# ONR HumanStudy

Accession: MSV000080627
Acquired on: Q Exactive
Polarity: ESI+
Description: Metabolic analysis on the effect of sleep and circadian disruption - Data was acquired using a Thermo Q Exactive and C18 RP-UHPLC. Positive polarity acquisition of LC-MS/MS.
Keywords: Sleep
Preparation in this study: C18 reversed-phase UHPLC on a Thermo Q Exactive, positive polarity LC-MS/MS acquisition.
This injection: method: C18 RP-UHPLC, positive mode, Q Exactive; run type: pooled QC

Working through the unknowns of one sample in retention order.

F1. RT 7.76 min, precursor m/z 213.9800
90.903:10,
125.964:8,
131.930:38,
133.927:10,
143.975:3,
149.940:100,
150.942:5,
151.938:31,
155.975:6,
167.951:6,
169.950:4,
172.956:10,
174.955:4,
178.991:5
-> Reads as inorganic or metal-containing ion.

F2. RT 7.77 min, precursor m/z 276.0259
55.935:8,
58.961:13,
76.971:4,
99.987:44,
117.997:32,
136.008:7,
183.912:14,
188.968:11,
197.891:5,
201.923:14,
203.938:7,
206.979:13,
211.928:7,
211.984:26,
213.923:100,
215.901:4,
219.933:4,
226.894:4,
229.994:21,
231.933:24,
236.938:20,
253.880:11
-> Reads as inorganic or metal-containing ion.

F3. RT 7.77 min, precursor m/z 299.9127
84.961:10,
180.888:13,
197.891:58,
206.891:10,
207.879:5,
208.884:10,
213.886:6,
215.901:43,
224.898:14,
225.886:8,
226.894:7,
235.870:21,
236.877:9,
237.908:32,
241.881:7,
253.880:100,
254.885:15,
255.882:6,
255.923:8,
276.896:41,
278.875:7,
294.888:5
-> Reads as inorganic or metal-containing ion.

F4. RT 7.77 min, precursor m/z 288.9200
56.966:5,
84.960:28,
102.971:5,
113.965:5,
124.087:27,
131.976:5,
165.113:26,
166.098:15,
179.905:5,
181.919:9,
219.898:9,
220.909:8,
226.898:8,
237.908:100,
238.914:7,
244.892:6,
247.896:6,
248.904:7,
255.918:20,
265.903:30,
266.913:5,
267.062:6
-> Reads as inorganic or metal-containing ion.

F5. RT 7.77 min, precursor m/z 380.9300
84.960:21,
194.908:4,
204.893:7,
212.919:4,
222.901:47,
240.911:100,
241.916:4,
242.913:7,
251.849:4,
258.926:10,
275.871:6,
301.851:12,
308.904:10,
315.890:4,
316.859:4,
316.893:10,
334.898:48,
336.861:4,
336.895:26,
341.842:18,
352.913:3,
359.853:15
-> Reads as inorganic or metal-containing ion.

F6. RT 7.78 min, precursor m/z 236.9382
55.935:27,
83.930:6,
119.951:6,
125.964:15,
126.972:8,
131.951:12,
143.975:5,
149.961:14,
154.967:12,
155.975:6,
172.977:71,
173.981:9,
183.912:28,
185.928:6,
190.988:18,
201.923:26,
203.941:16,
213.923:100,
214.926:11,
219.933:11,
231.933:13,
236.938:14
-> Reads as inorganic or metal-containing ion.

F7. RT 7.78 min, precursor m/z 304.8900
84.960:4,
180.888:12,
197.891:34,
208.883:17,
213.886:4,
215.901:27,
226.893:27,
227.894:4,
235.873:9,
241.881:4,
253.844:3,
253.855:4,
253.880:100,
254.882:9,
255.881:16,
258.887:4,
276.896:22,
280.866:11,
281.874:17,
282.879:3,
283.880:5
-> Reads as inorganic or metal-containing ion.

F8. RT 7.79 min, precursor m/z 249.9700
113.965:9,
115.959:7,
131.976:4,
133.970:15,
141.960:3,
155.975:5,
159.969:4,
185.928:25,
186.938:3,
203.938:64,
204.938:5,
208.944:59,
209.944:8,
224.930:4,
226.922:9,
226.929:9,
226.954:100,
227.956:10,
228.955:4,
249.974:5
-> Reads as inorganic or metal-containing ion.
